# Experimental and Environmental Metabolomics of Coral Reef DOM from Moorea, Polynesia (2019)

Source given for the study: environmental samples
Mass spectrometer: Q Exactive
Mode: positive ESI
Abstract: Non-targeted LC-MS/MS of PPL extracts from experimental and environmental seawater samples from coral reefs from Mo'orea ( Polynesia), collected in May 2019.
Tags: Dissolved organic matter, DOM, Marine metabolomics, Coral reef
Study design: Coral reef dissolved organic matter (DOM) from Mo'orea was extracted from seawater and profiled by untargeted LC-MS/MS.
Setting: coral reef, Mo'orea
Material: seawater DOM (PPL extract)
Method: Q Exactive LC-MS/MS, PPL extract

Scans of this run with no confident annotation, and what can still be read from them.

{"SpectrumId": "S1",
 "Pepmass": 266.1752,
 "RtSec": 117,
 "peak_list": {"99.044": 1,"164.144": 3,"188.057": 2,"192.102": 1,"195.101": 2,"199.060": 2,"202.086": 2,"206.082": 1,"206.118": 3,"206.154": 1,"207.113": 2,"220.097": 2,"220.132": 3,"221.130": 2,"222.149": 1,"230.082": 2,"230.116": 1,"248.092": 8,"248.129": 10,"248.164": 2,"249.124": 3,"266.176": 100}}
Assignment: Ion formula probably C15H24NO3+.

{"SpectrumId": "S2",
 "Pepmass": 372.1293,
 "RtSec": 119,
 "peak_list": {"85.029": [53, "C4H5O2+"],"87.044": [51, "C4H7O2+"],"97.029": [47, "C5H5O2+"],"99.044": [41, "C5H7O2+"],"101.060": [33, "C5H9O2+"],"111.044": [38, "C6H7O2+"],"127.039": [33, "C6H7O3+"],"141.055": [32, "C7H9O3+"],"245.081": [30, "C14H13O4+"],"273.080": 32,"273.111": 44,"291.087": [55, "C15H15O6+"],"301.108": 31,"309.098": 43,"319.082": [53, "C16H15O7+"],"319.118": 75,"336.109": [35, "C16H18NO7+"],"337.093": 100,"337.130": 72,"354.116": 45,"355.102": [89, "C16H19O9+"],"355.141": 33}}
Assignment: The ion is C16H22NO9+.

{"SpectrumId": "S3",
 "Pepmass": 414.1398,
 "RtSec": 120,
 "peak_list": {"85.029": [16, "C4H5O2+"],"111.044": [17, "C6H7O2+"],"227.108": [19, "C15H15O2+"],"243.102": [21, "C15H15O3+"],"259.097": [24, "C15H15O4+"],"287.094": 19,"287.124": 18,"305.103": [17, "C16H17O6+"],"315.087": [32, "C17H15O6+"],"315.123": 28,"333.098": [54, "C17H17O7+"],"333.134": 19,"343.081": [21, "C18H15O7+"],"343.117": 25,"351.110": 36,"361.093": [51, "C18H17O8+"],"361.130": 45,"378.118": [20, "C18H20NO8+"],"379.104": 100,"379.142": 35,"397.112": 60,"414.137": [18, "precursor"]}}
Assignment: The ion is C18H24NO10+.
